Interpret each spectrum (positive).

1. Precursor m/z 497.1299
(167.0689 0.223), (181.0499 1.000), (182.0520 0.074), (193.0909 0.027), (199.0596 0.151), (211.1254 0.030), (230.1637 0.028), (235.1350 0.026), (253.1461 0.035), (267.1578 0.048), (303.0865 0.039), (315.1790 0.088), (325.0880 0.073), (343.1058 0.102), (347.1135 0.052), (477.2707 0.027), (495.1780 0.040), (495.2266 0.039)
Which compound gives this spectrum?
Tentatively COc1cc(C(=O)OCC2OC(Oc3cc(C(=O)O)ccc3O)C(O)C(O)C2O)cc(OC)c1O or a related isomer (C22H24O13, [M+H]+). Class: Tannins. This scan alone may not settle the call. Confidence 0.52. Elutes at 176 s.
Fragment ions: 167.0689: C9H11O3+ | 181.0499: C9H9O4+ | 199.0596: C9H11O5+ | 347.1135: C18H19O7+

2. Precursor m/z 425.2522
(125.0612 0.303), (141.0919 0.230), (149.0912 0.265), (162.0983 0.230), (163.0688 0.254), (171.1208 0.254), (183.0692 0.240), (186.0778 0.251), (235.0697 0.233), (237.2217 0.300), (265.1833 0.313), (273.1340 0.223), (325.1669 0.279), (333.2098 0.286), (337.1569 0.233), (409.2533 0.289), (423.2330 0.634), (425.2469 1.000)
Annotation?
Fragments with one fitting formula: 149.0912 C5H13N2O3+, 141.0919 C8H13O2+. Formula: undetermined. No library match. Elutes at 214 s.

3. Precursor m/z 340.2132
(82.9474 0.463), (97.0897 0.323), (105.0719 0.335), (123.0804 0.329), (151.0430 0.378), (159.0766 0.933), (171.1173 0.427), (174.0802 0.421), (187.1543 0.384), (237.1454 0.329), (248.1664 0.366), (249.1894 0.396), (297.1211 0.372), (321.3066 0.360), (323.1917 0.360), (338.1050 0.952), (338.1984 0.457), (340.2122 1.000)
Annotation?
Tentative composition C18H30NO5+. This scan alone may not settle the call. Elutes at 208 s.

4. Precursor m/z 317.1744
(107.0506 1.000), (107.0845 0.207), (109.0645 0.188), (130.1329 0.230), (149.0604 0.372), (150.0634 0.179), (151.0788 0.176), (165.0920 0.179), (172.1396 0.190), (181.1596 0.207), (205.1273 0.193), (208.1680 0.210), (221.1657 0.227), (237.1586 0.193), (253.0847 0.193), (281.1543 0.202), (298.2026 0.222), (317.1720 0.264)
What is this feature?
C19H25O4+; most likely C19H24O4 as [M+H]+. No structure assigned. Elutes at 211 s.

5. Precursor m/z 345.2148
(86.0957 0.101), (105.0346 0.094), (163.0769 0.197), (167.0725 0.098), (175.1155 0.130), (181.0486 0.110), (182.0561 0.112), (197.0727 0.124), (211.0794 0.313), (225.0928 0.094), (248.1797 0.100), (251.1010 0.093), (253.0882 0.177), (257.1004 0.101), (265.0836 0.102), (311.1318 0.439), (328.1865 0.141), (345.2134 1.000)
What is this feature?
Mass differences fit NH3 to 328.1865. Fragments with one fitting formula: 86.0957 C5H12N+. Possible markers: 86.0957 (leucine or isoleucine immonium). Formula: undetermined. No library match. Elutes at 142 s.

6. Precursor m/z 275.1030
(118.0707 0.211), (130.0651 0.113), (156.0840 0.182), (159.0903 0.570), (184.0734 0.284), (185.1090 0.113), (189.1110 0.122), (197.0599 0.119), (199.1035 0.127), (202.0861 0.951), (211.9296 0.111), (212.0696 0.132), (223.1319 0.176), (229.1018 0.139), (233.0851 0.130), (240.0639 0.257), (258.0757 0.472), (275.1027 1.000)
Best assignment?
Tentative composition C14H15N2O4+. Confidence 0.63. Elutes at 145 s.
Fragment ions: 130.0651: C9H8N+ | 159.0903: C10H11N2+ | 197.0599: C13H9O2+ loss of CH6N2O2 | 202.0861: C12H12NO2+ loss of C2H3NO2 | 212.0696: C13H10NO2+ loss of CH5NO2 | 240.0639: C14H10NO3+ loss of H2O + NH3 | 258.0757: C14H12NO4+ loss of NH3 | 275.1027: precursor

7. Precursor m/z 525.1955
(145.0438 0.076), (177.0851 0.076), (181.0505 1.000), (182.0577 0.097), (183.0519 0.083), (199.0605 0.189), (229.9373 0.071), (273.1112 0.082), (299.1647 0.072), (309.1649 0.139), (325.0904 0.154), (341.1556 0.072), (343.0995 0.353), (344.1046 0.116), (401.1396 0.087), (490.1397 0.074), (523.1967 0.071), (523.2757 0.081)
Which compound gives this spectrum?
Tentative composition C25H33O12+. Confidence 0.89. Elutes at 191 s.
Fragment ions: 181.0505: C9H9O4+ | 199.0605: C9H11O5+ | 273.1112: C16H17O4+ | 299.1647: C19H23O3+ | 309.1649: C24H21+ | 325.0904: C15H17O8+ | 341.1556: C24H21O2+ | 343.0995: C15H19O9+

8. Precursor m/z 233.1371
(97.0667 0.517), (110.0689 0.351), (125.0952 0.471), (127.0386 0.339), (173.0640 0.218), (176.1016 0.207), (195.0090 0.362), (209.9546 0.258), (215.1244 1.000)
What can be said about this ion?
The ion is C11H21O5+. This scan alone may not settle the call. Elutes at 194 s.

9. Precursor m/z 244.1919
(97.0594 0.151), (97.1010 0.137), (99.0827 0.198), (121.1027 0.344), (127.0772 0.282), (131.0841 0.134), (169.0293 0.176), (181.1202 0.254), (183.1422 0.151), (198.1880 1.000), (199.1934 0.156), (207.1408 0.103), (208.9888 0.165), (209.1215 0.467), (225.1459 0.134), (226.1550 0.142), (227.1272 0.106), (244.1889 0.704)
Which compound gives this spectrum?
Tentative composition C13H26NO3+. This scan alone may not settle the call. Elutes at 190 s.

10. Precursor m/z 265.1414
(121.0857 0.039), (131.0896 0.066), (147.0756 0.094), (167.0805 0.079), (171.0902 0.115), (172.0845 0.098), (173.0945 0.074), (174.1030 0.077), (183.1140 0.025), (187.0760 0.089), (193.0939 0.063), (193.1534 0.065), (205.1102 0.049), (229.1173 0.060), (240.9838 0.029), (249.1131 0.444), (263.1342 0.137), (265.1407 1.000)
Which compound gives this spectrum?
Tentative composition C15H21O4+. This scan alone may not settle the call. Elutes at 143 s.

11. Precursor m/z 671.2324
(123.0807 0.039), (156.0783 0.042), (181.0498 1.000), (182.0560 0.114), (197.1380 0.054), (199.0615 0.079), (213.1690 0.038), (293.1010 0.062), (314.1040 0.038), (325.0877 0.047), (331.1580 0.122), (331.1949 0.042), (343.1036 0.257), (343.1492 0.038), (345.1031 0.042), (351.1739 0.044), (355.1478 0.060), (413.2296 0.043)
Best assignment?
Tentative composition C34H39O14+. This scan alone may not settle the call. Confidence 0.80. Elutes at 208 s.
Fragment ions: 181.0498: C9H9O4+ | 293.1010: C15H17O6+ | 325.0877: C22H13O3+ | 331.1580: C12H27O10+ | 343.1036: C15H19O9+ | 345.1031: C11H21O12+ | 351.1739: C26H23O+ | 355.1478: C28H19+ | 413.2296: C25H33O5+

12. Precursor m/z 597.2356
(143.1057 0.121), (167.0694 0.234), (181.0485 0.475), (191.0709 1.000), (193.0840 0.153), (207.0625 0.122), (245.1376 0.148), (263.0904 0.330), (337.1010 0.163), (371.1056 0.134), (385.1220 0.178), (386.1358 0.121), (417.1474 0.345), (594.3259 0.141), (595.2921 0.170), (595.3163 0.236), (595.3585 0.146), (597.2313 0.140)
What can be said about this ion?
Tentative composition C32H37O11+. This scan alone may not settle the call. Confidence 0.79. Elutes at 231 s.
Fragment ions: 143.1057: C8H15O2+ | 167.0694: C9H11O3+ | 181.0485: C9H9O4+ | 191.0709: C11H11O3+ | 193.0840: C11H13O3+ | 245.1376: C12H21O5+ | 263.0904: C14H15O5+ | 417.1474: C29H21O3+ | 597.2313: precursor

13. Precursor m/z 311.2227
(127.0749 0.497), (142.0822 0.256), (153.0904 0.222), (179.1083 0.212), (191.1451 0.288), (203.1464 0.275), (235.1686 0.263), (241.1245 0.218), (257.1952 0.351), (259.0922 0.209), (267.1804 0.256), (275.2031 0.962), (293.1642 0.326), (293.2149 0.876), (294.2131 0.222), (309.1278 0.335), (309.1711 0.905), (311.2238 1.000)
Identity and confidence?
Tentative composition C18H31O4+. This scan alone may not settle the call. Some main peaks are unassigned, so the spectrum may be mixed. Elutes at 203 s.

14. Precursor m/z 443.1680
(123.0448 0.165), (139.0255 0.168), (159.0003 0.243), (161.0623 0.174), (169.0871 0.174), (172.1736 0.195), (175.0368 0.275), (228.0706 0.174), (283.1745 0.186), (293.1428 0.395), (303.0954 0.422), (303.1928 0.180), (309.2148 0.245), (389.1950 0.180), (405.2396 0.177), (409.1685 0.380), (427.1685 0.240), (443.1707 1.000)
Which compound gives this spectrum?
Tentative composition C22H28NaO8+. This scan alone may not settle the call. Some main peaks are unassigned, so the spectrum may be mixed. Elutes at 176 s.

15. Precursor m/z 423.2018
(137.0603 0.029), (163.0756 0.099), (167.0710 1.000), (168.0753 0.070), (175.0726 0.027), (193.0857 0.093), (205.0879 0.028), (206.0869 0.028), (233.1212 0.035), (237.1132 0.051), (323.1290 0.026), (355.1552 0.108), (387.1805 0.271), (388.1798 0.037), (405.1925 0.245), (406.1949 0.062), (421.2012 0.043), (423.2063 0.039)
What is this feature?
Tentatively 5,5'-Dimethoxysecoisolariciresinol, COc1cc(CC(CO)C(CO)Cc2cc(OC)c(O)c(OC)c2)cc(OC)c1O (C22H30O8, [M+H]+). Confidence 0.56. Elutes at 180 s.
Fragment ions: 163.0756: C10H11O2+ | 167.0710: C9H11O3+ | 193.0857: C11H13O3+ | 237.1132: C13H17O4+ | 355.1552: C21H23O5+ loss of CH8O3 | 387.1805: C22H27O6+ loss of 2 H2O | 405.1925: C22H29O7+ loss of H2O
Candidates for C22H30O8 [M+H]+, with the chance of each: 5,5'-Dimethoxysecoisolariciresinol, COc1cc(CC(CO)C(CO)Cc2cc(OC)c(O)c(OC)c2)cc(OC)c1O (56%) | not listed (44%)

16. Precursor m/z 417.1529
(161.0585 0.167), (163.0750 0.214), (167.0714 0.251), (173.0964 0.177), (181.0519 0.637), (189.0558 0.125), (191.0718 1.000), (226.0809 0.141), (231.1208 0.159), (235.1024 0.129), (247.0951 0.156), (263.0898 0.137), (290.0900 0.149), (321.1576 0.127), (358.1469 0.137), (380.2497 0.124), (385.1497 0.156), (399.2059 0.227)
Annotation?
Tentative composition C22H25O8+. This spectrum alone may not be enough to confirm it. Elutes at 231 s.

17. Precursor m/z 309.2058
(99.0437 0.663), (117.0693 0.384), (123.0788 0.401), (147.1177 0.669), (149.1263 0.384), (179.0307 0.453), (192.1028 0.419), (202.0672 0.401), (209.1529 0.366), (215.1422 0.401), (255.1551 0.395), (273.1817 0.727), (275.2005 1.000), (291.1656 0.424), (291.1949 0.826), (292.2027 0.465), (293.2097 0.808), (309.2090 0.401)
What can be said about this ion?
The ion is C18H29O4+. Elutes at 217 s.

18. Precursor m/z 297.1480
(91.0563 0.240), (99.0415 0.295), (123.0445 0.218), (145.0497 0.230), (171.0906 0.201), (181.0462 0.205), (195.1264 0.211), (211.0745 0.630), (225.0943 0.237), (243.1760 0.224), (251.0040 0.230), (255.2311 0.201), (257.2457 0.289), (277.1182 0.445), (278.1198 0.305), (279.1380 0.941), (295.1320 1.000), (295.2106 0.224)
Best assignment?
Tentative composition C19H21O3+. Some main peaks are unassigned, so the spectrum may be mixed. Elutes at 164 s.

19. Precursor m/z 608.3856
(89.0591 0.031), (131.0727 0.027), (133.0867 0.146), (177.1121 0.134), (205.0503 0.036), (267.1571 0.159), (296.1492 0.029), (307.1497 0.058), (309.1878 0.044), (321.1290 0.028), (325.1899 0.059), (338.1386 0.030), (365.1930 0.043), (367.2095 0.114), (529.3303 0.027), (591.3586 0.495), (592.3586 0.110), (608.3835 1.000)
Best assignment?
[M+NH4]+ of C26H54O14: HO-PEG13-OH, OCCOCCOCCOCCOCCOCCOCCOCCOCCOCCOCCOCCOCCO. This scan alone may not settle the call. Confidence 0.93. Elutes at 177 s.
Fragment ions: 89.0591: C4H9O2+ | 133.0867: C6H13O3+ | 177.1121: C8H17O4+ | 205.0503: C11H9O4+ | 267.1571: C15H23O4+ | 296.1492: C15H22NO5+ | 309.1878: C14H29O7+ | 591.3586: C26H55O14+ loss of NH3 | 608.3835: precursor
Candidates for C26H54O14 [M+NH4]+, with the chance of each: HO-PEG13-OH, OCCOCCOCCOCCOCCOCCOCCOCCOCCOCCOCCOCCOCCO (93%) | not listed (7%)

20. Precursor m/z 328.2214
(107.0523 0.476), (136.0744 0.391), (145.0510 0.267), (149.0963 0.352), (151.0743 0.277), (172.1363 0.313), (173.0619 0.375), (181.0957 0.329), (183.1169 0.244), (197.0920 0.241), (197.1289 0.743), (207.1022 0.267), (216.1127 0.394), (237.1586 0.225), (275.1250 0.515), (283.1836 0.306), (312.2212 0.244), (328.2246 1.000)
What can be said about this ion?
Mass differences fit C3H9NO2 to 237.1586. Formula: undetermined. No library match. Elutes at 145 s.

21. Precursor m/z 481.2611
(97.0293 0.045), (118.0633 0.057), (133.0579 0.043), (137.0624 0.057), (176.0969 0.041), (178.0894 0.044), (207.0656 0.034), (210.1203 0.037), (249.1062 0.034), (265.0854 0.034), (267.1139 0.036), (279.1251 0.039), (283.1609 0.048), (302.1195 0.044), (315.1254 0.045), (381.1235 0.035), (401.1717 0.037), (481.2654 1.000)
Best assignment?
The ion is C20H42NaO11+. This ion alone may not settle the call. Elutes at 145 s.

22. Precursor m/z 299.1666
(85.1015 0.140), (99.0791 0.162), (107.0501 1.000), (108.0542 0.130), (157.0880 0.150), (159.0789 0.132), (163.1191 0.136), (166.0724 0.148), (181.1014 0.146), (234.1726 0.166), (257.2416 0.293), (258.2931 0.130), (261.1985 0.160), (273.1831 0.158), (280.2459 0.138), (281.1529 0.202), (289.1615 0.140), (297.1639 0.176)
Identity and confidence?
Fragments with one fitting formula: 107.0501 C7H7O+, 85.1015 C6H13+. Formula: undetermined. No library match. Elutes at 210 s.

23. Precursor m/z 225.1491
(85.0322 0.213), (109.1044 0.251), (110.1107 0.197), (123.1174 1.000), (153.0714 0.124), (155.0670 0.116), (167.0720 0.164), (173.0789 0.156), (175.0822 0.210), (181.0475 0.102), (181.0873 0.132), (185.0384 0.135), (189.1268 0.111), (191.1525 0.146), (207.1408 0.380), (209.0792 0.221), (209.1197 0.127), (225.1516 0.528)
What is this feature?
Mass differences fit 2 H2O to 189.1268. Fragments with one fitting formula: 123.1174 C9H15+. Formula: undetermined. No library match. Elutes at 142 s.

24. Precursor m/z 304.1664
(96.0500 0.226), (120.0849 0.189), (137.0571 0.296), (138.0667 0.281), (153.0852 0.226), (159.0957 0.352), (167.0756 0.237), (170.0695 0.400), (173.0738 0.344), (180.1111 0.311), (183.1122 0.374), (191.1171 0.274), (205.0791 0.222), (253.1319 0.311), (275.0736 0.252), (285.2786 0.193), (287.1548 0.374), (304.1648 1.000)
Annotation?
Tentative composition C16H22N3O3+. This scan alone may not settle the call. Elutes at 143 s.

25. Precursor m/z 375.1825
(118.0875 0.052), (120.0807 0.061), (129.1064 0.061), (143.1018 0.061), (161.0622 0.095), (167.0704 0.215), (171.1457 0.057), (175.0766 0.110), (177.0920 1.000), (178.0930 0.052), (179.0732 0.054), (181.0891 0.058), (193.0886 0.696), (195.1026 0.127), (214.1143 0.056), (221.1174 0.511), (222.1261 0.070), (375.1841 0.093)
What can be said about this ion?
C21H27O6+; most likely C21H26O6 as [M+H]+. No structure assigned. This scan alone may not settle the call. Confidence 0.83. Elutes at 184 s.
Fragment ions: 167.0704: C9H11O3+ | 177.0920: C11H13O2+ | 195.1026: C11H15O3+ | 221.1174: C13H17O3+

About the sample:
Sample origin: Homo sapiens
MS platform: maXis
Preparation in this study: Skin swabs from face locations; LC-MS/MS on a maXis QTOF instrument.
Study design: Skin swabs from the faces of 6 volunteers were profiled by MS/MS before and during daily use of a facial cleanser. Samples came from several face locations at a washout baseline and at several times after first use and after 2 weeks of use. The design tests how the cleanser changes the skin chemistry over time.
Run details: material: facial skin swab; treatment: Colgate facial cleanser; time: day 1, 0 hours after first use
Project: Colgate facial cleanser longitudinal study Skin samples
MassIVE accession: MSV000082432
